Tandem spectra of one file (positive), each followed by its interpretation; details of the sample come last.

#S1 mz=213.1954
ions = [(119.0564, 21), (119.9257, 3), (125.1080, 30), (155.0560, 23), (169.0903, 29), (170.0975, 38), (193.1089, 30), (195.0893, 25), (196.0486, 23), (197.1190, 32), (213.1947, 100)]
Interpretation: Unknown. Observed at 562 s.

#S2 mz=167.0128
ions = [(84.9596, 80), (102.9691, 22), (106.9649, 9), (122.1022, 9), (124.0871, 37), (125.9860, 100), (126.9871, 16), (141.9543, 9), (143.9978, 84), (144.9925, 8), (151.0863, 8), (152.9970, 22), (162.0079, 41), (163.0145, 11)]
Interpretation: Probably not a sample metabolite as such: calcium adduct ion, CaC5H7N2O2+. Confidence 0.86. Observed at 600 s.

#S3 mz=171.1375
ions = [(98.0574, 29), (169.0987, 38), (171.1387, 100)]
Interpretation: Best ion formula, uncertain: C10H19O2+. A better scan would help confirm this. Observed at 456 s.

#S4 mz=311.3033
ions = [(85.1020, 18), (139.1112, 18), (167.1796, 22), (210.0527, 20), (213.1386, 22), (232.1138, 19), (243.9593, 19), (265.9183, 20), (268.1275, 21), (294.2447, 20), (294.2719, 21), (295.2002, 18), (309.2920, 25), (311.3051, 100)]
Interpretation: Unknown. Observed at 528 s.

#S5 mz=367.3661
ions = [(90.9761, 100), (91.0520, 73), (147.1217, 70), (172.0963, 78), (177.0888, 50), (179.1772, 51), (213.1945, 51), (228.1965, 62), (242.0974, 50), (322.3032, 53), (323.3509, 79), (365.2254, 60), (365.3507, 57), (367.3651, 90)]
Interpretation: No annotation. Observed at 498 s.

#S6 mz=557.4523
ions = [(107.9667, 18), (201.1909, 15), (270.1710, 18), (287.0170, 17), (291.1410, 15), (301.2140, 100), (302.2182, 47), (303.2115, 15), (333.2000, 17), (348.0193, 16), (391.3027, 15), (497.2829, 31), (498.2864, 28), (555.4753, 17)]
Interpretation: Unknown. Observed at 470 s.

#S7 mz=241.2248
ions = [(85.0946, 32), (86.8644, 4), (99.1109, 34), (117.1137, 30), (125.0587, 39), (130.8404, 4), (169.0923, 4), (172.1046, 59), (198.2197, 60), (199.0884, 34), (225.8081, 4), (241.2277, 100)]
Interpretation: Losses from the precursor: HNCO to 198.2197. Observed at 506 s.

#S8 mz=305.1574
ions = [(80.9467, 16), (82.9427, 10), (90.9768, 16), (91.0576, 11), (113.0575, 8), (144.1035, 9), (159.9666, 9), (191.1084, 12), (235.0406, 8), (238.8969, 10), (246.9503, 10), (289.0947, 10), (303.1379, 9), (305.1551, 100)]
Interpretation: Unknown. Observed at 574 s.

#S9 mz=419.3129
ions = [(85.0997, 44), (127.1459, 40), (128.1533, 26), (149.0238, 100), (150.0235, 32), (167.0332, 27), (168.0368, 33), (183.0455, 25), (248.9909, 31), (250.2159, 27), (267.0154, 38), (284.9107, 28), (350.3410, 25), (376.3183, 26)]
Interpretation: Best ion formula, uncertain: C26H43O4+. A better scan would help confirm this. Some main peaks are unassigned, so the spectrum may be mixed. Observed at 535 s.

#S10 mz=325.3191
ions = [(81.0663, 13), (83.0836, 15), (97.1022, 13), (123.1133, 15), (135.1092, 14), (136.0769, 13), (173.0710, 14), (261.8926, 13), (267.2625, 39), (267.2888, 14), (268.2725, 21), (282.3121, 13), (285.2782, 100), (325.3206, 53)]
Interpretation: Losses from the precursor: HNCO to 282.3121. Observed at 506 s.

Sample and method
Mass spectrometer: maXis
Run details: method: C18 reversed-phase, positive mode, maXis; run type: blank
Study: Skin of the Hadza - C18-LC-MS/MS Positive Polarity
